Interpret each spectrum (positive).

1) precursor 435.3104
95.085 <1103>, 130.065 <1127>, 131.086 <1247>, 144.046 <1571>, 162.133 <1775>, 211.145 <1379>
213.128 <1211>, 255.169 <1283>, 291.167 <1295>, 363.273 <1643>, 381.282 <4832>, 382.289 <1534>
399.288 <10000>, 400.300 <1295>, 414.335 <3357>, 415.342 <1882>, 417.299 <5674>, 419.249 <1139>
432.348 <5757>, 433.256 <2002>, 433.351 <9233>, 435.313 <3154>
Composition C26H43O5+; not identified further. tR 3.9 min.

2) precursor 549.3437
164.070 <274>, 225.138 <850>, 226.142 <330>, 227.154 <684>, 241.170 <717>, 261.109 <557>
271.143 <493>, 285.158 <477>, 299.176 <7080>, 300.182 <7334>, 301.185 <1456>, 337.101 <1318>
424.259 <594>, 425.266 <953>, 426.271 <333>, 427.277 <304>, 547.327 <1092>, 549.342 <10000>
Likely formula C32H44N4O4 ([M+H]+, ion C32H45N4O4+). Class: Tetrapyrroles and derivatives. A better scan would help confirm this. tR 3.9 min.
Peak assignments: 549.342 = C32H45N4O4+ precursor | 425.266 = C25H35N3O3+• | 424.259 = C25H34N3O3+ | 300.182 = C18H24N2O2+• | 299.176 = C18H23N2O2+ | 271.143 = C16H19N2O2+ | 241.170 = C16H21N2+ | 227.154 = C15H19N2+ | 225.138 = C15H17N2+

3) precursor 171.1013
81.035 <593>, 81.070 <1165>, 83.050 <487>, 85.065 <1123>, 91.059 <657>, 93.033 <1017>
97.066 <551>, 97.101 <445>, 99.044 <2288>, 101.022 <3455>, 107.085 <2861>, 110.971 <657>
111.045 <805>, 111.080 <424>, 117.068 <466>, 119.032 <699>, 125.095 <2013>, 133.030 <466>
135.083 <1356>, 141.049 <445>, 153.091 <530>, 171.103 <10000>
Likely formula C9H14O3 ([M+H]+, ion C9H15O3+). A better scan would help confirm this. tR 3.9 min.
Possible structures for C9H14O3 [M+H]+ (probability): 4-methoxy-2-propyl-2,3-dihydropyran-6-one, CCCC1CC(OC)=CC(=O)O1, p=10% | none of these, p=90%
Peak assignments: 171.103 = C9H15O3+ precursor | 153.091 = C9H13O2+ | 125.095 = C8H13O+ | 111.080 = C7H11O+ | 111.045 = C6H7O2+ | 107.085 = C8H11+ | 99.044 = C5H7O2+ | 97.101 = C7H13+ | 93.033 = C6H5O+ | 85.065 = C5H9O+ | 83.050 = C5H7O+ | 81.070 = C6H9+

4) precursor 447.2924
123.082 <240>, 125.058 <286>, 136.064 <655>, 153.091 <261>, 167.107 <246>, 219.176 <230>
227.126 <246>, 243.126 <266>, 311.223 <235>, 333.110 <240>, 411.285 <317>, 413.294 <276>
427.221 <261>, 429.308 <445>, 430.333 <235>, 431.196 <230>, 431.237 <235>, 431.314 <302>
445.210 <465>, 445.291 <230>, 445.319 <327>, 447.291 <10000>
Ion formula probably C21H44NaO8+. Another ion of the same compound would help confirm this. tR 3.9 min.

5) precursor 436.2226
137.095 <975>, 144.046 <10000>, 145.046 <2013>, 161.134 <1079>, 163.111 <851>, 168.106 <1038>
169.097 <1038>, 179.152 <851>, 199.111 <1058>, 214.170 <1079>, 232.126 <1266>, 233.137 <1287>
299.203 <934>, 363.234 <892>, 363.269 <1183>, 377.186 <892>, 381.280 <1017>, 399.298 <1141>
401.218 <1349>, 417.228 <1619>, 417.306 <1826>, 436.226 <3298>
Ion formula probably C25H30N3O4+. A better scan would help confirm this. tR 4.0 min.

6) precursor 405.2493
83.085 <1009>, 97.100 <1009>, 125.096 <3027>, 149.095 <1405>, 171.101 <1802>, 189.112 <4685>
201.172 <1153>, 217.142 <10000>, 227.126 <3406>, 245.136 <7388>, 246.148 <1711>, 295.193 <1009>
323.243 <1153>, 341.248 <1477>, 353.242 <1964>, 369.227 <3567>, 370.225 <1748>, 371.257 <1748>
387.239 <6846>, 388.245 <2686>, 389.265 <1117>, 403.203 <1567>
Composition C20H37O8+; not identified further. A better scan would help confirm this. tR 4.0 min.

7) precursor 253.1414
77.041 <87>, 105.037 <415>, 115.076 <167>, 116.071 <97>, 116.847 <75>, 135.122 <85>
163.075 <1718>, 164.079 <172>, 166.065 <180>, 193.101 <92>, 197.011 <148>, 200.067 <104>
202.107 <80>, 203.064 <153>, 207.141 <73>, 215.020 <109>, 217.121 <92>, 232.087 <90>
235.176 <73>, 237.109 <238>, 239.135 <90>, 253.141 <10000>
Ion formula probably C12H22NaO4+. tR 4.0 min.

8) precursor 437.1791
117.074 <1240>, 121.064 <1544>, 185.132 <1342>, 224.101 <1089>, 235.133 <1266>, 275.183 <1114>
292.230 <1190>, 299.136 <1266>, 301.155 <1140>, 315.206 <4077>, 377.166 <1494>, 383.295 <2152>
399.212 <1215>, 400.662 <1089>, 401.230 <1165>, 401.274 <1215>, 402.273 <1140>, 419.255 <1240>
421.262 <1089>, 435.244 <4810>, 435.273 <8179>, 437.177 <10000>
Ion formula probably C20H30NaO9+. A better scan would help confirm this. Some main peaks are unassigned, so the spectrum may be mixed. tR 4.1 min.

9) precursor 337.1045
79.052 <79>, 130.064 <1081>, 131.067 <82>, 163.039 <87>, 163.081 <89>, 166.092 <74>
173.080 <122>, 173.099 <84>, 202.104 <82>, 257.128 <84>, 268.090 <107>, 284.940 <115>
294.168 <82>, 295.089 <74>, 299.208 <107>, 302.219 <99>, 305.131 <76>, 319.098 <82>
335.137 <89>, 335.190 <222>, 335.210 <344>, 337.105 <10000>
By mass alone: 130.064 C9H8N+. Often a marker: 130.064 (indole methylene); isomers are possible. No confident formula. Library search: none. tR 4.1 min.

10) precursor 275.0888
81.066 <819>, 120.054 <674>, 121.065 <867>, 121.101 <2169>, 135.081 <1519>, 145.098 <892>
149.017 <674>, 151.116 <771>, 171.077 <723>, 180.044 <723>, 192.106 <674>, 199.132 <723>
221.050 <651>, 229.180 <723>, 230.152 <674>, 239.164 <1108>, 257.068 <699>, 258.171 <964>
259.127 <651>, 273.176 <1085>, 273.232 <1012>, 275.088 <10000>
Ion formula probably C13H16NaO5+. Another ion of the same compound would help confirm this. tR 4.1 min.

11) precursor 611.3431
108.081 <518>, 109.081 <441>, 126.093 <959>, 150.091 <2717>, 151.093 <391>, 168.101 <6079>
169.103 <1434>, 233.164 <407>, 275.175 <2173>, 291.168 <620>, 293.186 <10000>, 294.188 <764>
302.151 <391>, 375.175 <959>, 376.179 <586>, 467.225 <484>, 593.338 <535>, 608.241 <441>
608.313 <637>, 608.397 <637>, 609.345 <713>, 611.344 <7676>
Likely formula C33H46N4O7 ([M+H]+, ion C33H47N4O7+). Class: Tetrapyrroles and derivatives. A better scan would help confirm this. tR 4.1 min.
Peak assignments: 611.344 = C33H47N4O7+ precursor | 293.186 = C16H25N2O3+ | 275.175 = C16H23N2O2+ | 233.164 = C14H21N2O+ | 168.101 = C7H12N4O+• | 150.091 = C9H12NO+ | 108.081 = C7H10N+

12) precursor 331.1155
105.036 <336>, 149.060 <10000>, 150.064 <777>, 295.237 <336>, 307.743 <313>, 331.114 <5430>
Likely formula C16H20O6 ([M+Na]+, ion C16H20NaO6+). A better scan would help confirm this. tR 4.1 min.
Peak assignments: 331.114 = C16H20NaO6+ precursor | 149.060 = C9H9O2+

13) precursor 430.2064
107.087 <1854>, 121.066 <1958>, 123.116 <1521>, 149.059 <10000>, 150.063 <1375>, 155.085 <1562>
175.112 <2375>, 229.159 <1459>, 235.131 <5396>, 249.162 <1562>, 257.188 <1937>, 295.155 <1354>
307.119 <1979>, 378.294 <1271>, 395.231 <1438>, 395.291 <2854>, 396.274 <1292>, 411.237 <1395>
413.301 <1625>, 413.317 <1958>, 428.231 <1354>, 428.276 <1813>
Composition C20H32NO9+; not identified further. A better scan would help confirm this. tR 4.1 min.

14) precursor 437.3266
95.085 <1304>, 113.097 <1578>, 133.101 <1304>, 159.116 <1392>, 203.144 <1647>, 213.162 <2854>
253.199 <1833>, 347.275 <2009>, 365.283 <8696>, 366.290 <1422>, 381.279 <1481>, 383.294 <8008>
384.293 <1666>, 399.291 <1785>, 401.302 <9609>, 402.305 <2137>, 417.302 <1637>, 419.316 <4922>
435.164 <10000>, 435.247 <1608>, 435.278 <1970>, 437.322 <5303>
Mass differences fit H2O to 419.316, 3 H2O to 383.294. By mass alone: 133.101 C10H13+, 95.085 C7H11+. No confident formula. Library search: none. tR 4.1 min.

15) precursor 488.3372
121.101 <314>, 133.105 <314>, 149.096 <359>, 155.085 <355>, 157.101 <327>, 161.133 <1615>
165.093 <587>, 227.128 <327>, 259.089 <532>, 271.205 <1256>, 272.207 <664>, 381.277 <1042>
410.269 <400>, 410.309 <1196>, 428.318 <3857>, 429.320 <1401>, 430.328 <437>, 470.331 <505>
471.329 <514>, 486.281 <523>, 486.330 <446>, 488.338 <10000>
Composition C29H46NO5+; not identified further. A better scan would help confirm this. tR 4.1 min.

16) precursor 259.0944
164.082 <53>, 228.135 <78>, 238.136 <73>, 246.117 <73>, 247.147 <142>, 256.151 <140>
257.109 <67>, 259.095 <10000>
Composition C13H16NaO4+; not identified further. A better scan would help confirm this. tR 4.1 min.

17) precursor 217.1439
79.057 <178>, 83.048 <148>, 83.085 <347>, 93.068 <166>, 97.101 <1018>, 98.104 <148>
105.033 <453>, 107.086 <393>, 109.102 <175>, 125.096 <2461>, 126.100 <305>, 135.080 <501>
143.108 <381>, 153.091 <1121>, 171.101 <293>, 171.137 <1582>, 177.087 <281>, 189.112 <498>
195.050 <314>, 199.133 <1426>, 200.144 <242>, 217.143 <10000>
[M+H]+ of C11H20O4; best candidate, uncertain: azelaic acid monoethyl ester, CCOC(=O)CCCCCCCC(=O)O. tR 4.2 min.
Possible structures for C11H20O4 [M+H]+ (probability): azelaic acid monoethyl ester, CCOC(=O)CCCCCCCC(=O)O, p=51% | Undecanedioic acid, O=C(O)CCCCCCCCCC(=O)O, p=3% | none of these, p=46%
Peak assignments: 217.143 = C11H21O4+ precursor | 199.133 = C11H19O3+ | 189.112 = C9H17O4+ | 171.137 = C10H19O2+ | 171.101 = C9H15O3+ | 153.091 = C9H13O2+ | 135.080 = C9H11O+ | 125.096 = C8H13O+ | 109.102 = C8H13+ | 107.086 = C8H11+ | 105.033 = C7H5O+ | 97.101 = C7H13+ | 83.085 = C6H11+

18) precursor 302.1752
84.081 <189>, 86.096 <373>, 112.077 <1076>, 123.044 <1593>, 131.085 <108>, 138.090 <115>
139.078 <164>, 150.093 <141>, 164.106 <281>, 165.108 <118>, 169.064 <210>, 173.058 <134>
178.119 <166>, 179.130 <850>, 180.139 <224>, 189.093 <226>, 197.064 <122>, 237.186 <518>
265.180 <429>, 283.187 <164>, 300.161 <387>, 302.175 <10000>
Likely formula C18H23NO3 ([M+H]+, ion C18H24NO3+). tR 4.2 min.
Peak assignments: 302.175 = C18H24NO3+ precursor | 180.139 = C11H18NO+ | 179.130 = C11H17NO+• | 169.064 = C12H9O+ | 164.106 = C10H14NO+ | 131.085 = C10H11+ | 123.044 = C7H7O2+ | 86.096 = C5H12N+ | 84.081 = C5H10N+

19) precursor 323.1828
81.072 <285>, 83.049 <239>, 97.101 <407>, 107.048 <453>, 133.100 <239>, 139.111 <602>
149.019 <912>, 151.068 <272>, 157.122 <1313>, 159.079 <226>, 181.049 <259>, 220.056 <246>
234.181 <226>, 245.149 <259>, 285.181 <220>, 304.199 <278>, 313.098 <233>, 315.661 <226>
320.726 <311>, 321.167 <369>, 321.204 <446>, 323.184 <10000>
Ion formula probably C16H28NaO5+. This spectrum alone may not be enough to confirm it. tR 4.2 min.

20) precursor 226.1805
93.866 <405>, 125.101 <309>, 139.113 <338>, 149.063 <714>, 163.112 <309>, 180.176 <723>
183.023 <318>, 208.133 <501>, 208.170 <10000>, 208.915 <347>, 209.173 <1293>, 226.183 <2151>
Ion formula probably C13H24NO2+. This spectrum alone may not be enough to confirm it. tR 4.2 min.
Peak assignments: 208.170 = C13H22NO+

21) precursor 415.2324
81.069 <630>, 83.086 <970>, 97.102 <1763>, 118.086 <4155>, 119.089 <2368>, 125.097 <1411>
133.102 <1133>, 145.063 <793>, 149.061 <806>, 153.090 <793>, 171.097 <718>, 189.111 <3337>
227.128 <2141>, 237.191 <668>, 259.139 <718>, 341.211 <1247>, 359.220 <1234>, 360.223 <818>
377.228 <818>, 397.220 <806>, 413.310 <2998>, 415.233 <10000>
Composition C21H35O8+; not identified further. A better scan would help confirm this. tR 4.2 min.

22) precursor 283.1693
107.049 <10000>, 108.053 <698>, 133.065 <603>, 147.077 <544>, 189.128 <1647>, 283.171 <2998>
Likely formula C19H22O2 ([M+H]+, ion C19H23O2+). A better scan would help confirm this. tR 4.2 min.
Peak assignments: 283.171 = C19H23O2+ precursor | 189.128 = C13H17O+ | 133.065 = C9H9O+ | 107.049 = C7H7O+

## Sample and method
Organism: Homo sapiens
MS platform: maXis
Preparation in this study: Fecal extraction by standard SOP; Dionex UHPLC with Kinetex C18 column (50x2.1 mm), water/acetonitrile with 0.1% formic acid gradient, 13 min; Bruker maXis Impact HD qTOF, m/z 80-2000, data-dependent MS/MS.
Material: feces
Project: Danone fermentation study
